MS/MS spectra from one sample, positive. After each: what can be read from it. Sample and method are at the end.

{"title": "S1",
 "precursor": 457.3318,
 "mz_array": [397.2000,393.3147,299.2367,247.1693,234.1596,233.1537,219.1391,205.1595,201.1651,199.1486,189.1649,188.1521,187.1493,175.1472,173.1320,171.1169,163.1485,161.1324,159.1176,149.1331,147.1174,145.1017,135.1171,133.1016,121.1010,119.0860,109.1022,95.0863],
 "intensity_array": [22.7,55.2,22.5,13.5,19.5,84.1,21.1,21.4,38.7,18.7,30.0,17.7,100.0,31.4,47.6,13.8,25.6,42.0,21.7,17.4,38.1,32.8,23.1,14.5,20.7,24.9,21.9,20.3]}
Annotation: C29H45O4+; most likely C29H44O4 as [M+H]+. No structure assigned. (p = 0.85). tR 6.3 min.
Peak assignments: 393.3147 = C28H41O+ (loss of CH2O2 + H2O); 299.2367 = C21H31O+; 247.1693 = C16H23O2+; 233.1537 = C15H21O2+; 219.1391 = C14H19O2+; 205.1595 = C14H21O+; 201.1651 = C15H21+; 199.1486 = C15H19+; 189.1649 = C14H21+; 187.1493 = C14H19+; 173.1320 = C13H17+; 171.1169 = C13H15+; 163.1485 = C12H19+; 161.1324 = C12H17+; 159.1176 = C12H15+; 149.1331 = C11H17+; 147.1174 = C11H15+; 145.1017 = C11H13+; 135.1171 = C10H15+; 133.1016 = C10H13+; 121.1010 = C9H13+; 119.0860 = C9H11+; 109.1022 = C8H13+; 95.0863 = C7H11+
Structure candidates for C29H44O4 [M+H]+, most likely first: 30-Norhederagenin, C=C1CCC2(C(=O)O)CCC3(C)C(=CCC4C5(C)CCC(O)C(C)(CO)C5CCC43C)C2C1 (19%); CC1CCCC2(C(=O)O)CCC3(C)C(=CCC4C5(C)CC(O)C(=O)C(C)(C)C5CCC43C)C12 (4%); none of these (77%)

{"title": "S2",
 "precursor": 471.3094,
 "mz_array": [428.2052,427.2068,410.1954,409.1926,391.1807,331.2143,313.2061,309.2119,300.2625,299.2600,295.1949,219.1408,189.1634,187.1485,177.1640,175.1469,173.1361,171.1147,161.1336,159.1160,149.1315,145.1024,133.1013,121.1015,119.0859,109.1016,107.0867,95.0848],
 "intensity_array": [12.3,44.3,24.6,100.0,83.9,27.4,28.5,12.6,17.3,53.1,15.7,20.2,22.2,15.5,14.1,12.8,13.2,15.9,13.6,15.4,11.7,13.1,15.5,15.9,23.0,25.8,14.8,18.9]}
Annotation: Small ions: 133.1013 C10H13+, 121.1015 C9H13+, 119.0859 C9H11+, 109.1016 C8H13+. No formula scored well. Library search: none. tR 6.3 min.

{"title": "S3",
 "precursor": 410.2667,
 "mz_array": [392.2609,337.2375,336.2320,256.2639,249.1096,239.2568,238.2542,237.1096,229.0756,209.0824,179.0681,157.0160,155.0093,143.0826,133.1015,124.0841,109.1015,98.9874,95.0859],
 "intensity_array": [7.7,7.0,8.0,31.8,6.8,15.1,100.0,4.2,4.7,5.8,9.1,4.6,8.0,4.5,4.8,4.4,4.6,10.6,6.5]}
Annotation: C19H41NO6P+; most likely C19H40NO6P as [M+H]+. No structure assigned. (p = 0.77). tR 5.8 min.
Peak assignments: 256.2639 = C16H34NO+; 238.2542 = C16H32N+; 133.1015 = C10H13+; 109.1015 = C8H13+; 95.0859 = C7H11+

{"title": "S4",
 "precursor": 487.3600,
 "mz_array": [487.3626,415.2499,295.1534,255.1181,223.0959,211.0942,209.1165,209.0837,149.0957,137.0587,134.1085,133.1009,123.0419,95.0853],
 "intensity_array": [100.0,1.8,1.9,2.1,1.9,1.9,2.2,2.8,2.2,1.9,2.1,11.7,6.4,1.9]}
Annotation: Small ions: 133.1009 C10H13+, 95.0853 C7H11+. No formula scored well. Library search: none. tR 7.4 min.

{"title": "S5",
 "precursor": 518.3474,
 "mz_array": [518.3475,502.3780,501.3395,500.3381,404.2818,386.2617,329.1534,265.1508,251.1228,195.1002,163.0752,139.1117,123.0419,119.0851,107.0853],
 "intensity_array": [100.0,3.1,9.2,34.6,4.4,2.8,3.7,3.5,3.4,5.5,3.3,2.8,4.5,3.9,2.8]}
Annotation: Tentative composition C30H48NO6+. (p = 0.55). tR 5.0 min.
Peak assignments: 518.3475 = C30H48NO6+ precursor; 500.3381 = C30H46NO5+ (loss of H2O); 163.0752 = C10H11O2+; 139.1117 = C9H15O+; 119.0851 = C9H11+; 107.0853 = C8H11+

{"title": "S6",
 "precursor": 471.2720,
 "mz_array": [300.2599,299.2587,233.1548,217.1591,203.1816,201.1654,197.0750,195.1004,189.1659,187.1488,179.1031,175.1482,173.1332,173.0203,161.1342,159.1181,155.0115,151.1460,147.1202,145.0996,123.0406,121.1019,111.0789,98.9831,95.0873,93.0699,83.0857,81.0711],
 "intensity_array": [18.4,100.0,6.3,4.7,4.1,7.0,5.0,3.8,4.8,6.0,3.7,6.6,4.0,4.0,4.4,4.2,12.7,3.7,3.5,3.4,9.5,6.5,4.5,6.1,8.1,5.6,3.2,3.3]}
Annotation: A weak lead: LPG 15:0, C21H43O9P, [M+H]+. A better scan would help confirm this. (p = 0.69). tR 6.2 min.
Peak assignments: 299.2587 = C18H35O3+; 233.1548 = C15H21O2+; 217.1591 = C15H21O+; 187.1488 = C14H19+; 175.1482 = C13H19+; 173.1332 = C13H17+; 173.0203 = C3H10O6P+; 159.1181 = C12H15+; 155.0115 = C3H8O5P+; 121.1019 = C9H13+; 93.0699 = C7H9+

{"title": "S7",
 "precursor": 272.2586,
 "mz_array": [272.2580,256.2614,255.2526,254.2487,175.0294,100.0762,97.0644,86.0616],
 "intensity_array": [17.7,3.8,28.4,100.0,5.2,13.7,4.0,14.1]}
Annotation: C16H34NO2+; most likely C16H33NO2 as [M+H]+. No structure assigned. (p = 0.81). tR 5.3 min.
Peak assignments: 272.2580 = C16H34NO2+ precursor; 254.2487 = C16H32NO+ (loss of H2O); 100.0762 = C5H10NO+; 97.0644 = C6H9O+
Structure candidates for C16H33NO2 [M+H]+, most likely first: CCCCCCCCCCCCN1CCOC(O)C1 (in silico) (11%); none of these (89%)

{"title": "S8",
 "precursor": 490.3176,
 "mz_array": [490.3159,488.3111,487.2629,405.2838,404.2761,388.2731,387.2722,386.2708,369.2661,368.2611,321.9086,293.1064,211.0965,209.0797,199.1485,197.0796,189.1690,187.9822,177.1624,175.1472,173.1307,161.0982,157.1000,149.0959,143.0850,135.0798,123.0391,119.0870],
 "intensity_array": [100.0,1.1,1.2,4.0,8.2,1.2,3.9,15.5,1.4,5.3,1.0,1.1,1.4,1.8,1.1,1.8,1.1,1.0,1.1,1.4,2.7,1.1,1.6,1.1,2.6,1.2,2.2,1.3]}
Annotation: Tentative composition C28H44NO6+. A better scan would help confirm this. tR 4.7 min.

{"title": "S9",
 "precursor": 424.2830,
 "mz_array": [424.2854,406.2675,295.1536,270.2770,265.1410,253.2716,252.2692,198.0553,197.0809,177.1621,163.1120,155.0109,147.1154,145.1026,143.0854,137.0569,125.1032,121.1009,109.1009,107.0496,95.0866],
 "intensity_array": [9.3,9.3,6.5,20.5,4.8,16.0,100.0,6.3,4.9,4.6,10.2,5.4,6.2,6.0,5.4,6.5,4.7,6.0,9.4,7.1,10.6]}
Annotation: C20H43NO6P+; most likely C20H42NO6P as [M+H]+. No structure assigned. Class: Glycerophospholipids. (p = 0.83). tR 6.1 min.
Peak assignments: 424.2854 = C20H43NO6P+ precursor; 252.2692 = C17H34N+; 163.1120 = C11H15O+; 155.0109 = C3H8O5P+; 143.0854 = C11H11+; 121.1009 = C9H13+; 109.1009 = C8H13+; 107.0496 = C7H7O+; 95.0866 = C7H11+

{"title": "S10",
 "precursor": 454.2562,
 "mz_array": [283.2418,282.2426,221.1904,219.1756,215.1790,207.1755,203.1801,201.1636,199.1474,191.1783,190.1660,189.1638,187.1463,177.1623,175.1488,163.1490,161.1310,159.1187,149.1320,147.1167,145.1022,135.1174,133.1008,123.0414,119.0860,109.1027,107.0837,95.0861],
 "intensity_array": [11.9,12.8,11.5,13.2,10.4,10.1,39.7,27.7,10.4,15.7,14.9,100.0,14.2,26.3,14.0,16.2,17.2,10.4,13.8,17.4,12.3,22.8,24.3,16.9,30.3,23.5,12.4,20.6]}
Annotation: C20H41NO8P+; most likely C20H40NO8P as [M+H]+. No structure assigned. (p = 0.79). tR 5.8 min.
Peak assignments: 282.2426 = C17H32NO2+; 221.1904 = C15H25O+; 219.1756 = C15H23O+; 215.1790 = C16H23+; 207.1755 = C14H23O+; 203.1801 = C15H23+; 201.1636 = C15H21+; 189.1638 = C14H21+; 175.1488 = C13H19+; 163.1490 = C12H19+; 149.1320 = C11H17+; 147.1167 = C11H15+; 145.1022 = C11H13+; 135.1174 = C10H15+; 133.1008 = C10H13+; 119.0860 = C9H11+; 95.0861 = C7H11+

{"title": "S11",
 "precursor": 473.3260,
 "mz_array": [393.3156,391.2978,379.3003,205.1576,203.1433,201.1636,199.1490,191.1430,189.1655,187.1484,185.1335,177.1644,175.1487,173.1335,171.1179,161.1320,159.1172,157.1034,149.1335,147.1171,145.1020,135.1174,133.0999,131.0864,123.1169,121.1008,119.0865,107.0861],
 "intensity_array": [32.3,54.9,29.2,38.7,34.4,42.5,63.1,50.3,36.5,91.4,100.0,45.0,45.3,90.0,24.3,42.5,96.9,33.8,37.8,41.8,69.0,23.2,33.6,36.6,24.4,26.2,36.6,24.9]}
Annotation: C29H45O5+; most likely C29H44O5 as [M+H]+. No structure assigned. (p = 0.82). tR 5.1 min.
Peak assignments: 393.3156 = C28H41O+ (loss of CH4O4); 379.3003 = C27H39O+ (loss of C2H6O4); 203.1433 = C14H19O+; 201.1636 = C15H21+; 199.1490 = C15H19+; 191.1430 = C13H19O+; 187.1484 = C14H19+; 185.1335 = C14H17+; 177.1644 = C13H21+; 175.1487 = C13H19+; 173.1335 = C13H17+; 171.1179 = C13H15+; 161.1320 = C12H17+; 159.1172 = C12H15+; 149.1335 = C11H17+; 147.1171 = C11H15+; 145.1020 = C11H13+; 135.1174 = C10H15+; 131.0864 = C10H11+; 123.1169 = C9H15+; 121.1008 = C9H13+; 119.0865 = C9H11+; 107.0861 = C8H11+

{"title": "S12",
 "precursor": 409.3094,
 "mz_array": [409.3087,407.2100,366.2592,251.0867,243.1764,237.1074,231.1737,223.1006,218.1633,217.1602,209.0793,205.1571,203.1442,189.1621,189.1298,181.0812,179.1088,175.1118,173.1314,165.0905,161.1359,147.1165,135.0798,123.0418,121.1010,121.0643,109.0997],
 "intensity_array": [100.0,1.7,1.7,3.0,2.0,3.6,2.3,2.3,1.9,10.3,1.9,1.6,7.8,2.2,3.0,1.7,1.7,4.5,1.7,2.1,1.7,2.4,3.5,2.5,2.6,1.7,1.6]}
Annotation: Ion formula C28H41O2+; adduct and structure open. A better scan would help confirm this. tR 7.5 min.

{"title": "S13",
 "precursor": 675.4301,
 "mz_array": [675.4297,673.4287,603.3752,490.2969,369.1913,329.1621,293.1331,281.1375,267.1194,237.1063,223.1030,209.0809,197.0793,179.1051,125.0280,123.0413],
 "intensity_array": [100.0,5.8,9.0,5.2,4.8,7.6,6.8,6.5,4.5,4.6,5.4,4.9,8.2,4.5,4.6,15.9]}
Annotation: C34H60N4NaO8+; most likely C34H60N4O8 as [M+Na]+. No structure assigned. Class: Peptidomimetics. A better scan would help confirm this. (p = 0.88). tR 7.6 min.
Peak assignments: 675.4297 = C34H60N4NaO8+ precursor; 490.2969 = C31H40NO4+; 281.1375 = C14H18N4NaO+; 267.1194 = C9H19N2O7+; 179.1051 = C9H16NaO2+
Structure candidates for C34H60N4O8 [M+Na]+, most likely first: CC(C)CC1NC(=O)C(C(C)C)NC(=O)C(C(C)C)OC(=O)C(CC(C)C)N(C)C(=O)C(C(C)C)NC(=O)C(CC(C)C)OC1=O (5%); Sporidesmolide II, CCC(C)C1N=C(O)C(C(C)C)OC(=O)C(CC(C)C)N(C)C(=O)C(C(C)C)N=C(O)C(C(C)C)OC(=O)C(CC(C)C)N=C1O (4%); CC(C)CC1C(=O)OC(C(C)C)C(=O)NC(C(C)C)C(=O)N(C)C(CC(C)C)C(=O)OC(C(C)C)C(=O)NC(C(C)C)C(=O)N1C (in silico) (3%); none of these (88%)

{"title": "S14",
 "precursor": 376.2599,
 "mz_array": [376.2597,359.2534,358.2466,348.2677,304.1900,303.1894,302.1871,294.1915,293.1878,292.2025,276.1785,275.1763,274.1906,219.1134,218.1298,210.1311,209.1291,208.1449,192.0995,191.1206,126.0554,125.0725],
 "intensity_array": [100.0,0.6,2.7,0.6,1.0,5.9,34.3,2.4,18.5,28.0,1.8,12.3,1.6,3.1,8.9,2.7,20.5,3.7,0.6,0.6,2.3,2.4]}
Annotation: Likely CC(C)(C)C(=O)Nc1cc(NC(=O)C(C)(C)C)cc(NC(=O)C(C)(C)C)c1 (C21H33N3O3, [M+H]+). Class: Benzene and substituted derivatives. (p = 0.71). tR 5.4 min.
Peak assignments: 376.2597 = C21H34N3O3+ precursor; 302.1871 = C17H24N3O2+ (loss of C4H10O); 292.2025 = C16H26N3O2+ (*Nc1cc(NC(=O)C(C)(C)C)cc(NC(=O)C(C)(C)C)c1); 275.1763 = C16H23N2O2+ (*c1cc(NC(=O)C(C)(C)C)cc(NC(=O)C(C)(C)C)c1); 219.1134 = C12H15N2O2+; 218.1298 = C12H16N3O+; 209.1291 = C11H17N2O2+; 208.1449 = C11H18N3O+; 126.0554 = C6H8NO2+
Structure candidates for C21H33N3O3 [M+H]+, most likely first: CC(C)(C)C(=O)Nc1cc(NC(=O)C(C)(C)C)cc(NC(=O)C(C)(C)C)c1 (71%); none of these (29%)

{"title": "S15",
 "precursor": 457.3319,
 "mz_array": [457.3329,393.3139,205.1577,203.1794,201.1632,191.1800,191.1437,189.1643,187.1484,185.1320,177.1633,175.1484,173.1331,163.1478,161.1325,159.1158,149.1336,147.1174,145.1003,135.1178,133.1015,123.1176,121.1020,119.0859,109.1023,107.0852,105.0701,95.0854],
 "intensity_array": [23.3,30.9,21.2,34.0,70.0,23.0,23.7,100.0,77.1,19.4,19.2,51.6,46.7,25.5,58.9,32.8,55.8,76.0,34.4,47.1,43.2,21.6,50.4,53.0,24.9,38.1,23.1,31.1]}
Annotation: C29H45O4+; most likely C29H44O4 as [M+H]+. No structure assigned. (p = 0.81). tR 5.7 min.
Peak assignments: 457.3329 = C29H45O4+ precursor; 203.1794 = C15H23+; 201.1632 = C15H21+; 191.1800 = C14H23+; 191.1437 = C13H19O+; 189.1643 = C14H21+; 187.1484 = C14H19+; 185.1320 = C14H17+; 177.1633 = C13H21+; 175.1484 = C13H19+; 173.1331 = C13H17+; 163.1478 = C12H19+; 161.1325 = C12H17+; 149.1336 = C11H17+; 147.1174 = C11H15+; 135.1178 = C10H15+; 133.1015 = C10H13+; 123.1176 = C9H15+; 121.1020 = C9H13+; 119.0859 = C9H11+; 109.1023 = C8H13+; 107.0852 = C8H11+; 105.0701 = C8H9+; 95.0854 = C7H11+
Structure candidates for C29H44O4 [M+H]+, most likely first: 30-Norhederagenin, C=C1CCC2(C(=O)O)CCC3(C)C(=CCC4C5(C)CCC(O)C(C)(CO)C5CCC43C)C2C1 (18%); CC1CCCC2(C(=O)O)CCC3(C)C(=CCC4C5(C)CC(O)C(=O)C(C)(C)C5CCC43C)C12 (4%); none of these (78%)

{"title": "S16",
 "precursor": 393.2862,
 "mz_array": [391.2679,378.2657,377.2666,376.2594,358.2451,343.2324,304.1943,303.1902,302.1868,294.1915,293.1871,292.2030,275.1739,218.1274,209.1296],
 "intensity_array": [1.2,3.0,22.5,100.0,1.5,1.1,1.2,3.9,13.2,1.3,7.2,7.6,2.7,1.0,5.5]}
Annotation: Tentatively CC(C)(C)C(=O)Nc1cc(NC(=O)C(C)(C)C)cc(NC(=O)C(C)(C)C)c1 (C21H33N3O3, [M+NH4]+). Class: Benzene and substituted derivatives. (p = 0.67). tR 5.4 min.
Peak assignments: 376.2594 = C21H34N3O3+ (loss of NH3); 293.1871 = C16H25N2O3+; 292.2030 = C16H26N3O2+; 209.1296 = C11H17N2O2+
Structure candidates for C21H33N3O3 [M+NH4]+, most likely first: CC(C)(C)C(=O)Nc1cc(NC(=O)C(C)(C)C)cc(NC(=O)C(C)(C)C)c1 (67%); N-[3,5-bis(2-methylbutanoylamino)phenyl]-2-methylbutanamide, CCC(C)C(=O)Nc1cc(NC(=O)C(C)CC)cc(NC(=O)C(C)CC)c1 (5%); none of these (28%)

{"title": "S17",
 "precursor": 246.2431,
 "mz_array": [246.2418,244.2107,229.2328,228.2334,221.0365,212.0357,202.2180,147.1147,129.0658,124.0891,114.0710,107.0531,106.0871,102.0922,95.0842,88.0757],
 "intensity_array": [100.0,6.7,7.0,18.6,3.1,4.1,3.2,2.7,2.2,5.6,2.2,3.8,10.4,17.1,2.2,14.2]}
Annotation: C14H32NO2+; most likely C14H31NO2 as [M+H]+. No structure assigned. A better scan would help confirm this. (p = 0.81). tR 4.5 min.
Peak assignments: 246.2418 = C14H32NO2+ precursor; 228.2334 = C14H30NO+ (loss of H2O); 106.0871 = C4H12NO2+; 102.0922 = C5H12NO+; 88.0757 = C4H10NO+
Structure candidates for C14H28O2 [M+NH4]+, most likely first: Myristic acid, CCCCCCCCCCCCCC(=O)O (16%); none of these (84%)

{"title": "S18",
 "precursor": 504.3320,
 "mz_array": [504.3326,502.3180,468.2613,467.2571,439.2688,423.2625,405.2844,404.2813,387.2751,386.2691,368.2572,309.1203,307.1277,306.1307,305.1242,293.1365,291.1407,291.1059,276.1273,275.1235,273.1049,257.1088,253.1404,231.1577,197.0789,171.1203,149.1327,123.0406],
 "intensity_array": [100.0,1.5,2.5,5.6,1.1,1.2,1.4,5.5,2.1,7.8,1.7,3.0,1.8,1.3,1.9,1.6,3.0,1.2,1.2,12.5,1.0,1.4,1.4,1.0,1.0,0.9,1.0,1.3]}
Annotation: Tentative composition C29H46NO6+. A better scan would help confirm this. tR 4.7 min.

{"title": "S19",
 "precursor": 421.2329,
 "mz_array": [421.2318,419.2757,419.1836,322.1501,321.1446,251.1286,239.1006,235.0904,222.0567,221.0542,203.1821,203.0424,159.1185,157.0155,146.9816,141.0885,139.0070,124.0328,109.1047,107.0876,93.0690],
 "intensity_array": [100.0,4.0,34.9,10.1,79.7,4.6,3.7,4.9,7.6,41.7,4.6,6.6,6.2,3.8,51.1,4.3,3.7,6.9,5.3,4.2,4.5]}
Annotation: [M+Na]+ of C18H39O7P; probably Tri(butoxyethyl)phosphate, CCCCOCCOP(=O)(OCCOCCCC)OCCOCCCC or a near isomer. A better scan would help confirm this. (p = 0.88). tR 6.5 min.
Peak assignments: 421.2318 = C18H39NaO7P+ precursor; 321.1446 = C12H27NaO6P+; 146.9816 = C2H5NaO4P+; 141.0885 = C6H14NaO2+
Structure candidates for C18H39O7P [M+Na]+, most likely first: Tri(butoxyethyl)phosphate, CCCCOCCOP(=O)(OCCOCCCC)OCCOCCCC (43%); none of these (57%)

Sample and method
Organism or sample type: Ceratotherium simum simum
Mass spectrometer: maXis
Study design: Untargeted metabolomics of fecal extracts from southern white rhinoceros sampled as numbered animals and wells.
Run details: method: C18 RP-UHPLC, positive mode, Bruker maXis Impact; extract: methanol; material: feces
Data set: SD Zoo - TheWilds - Maxis
Tags: Rhino, fecal
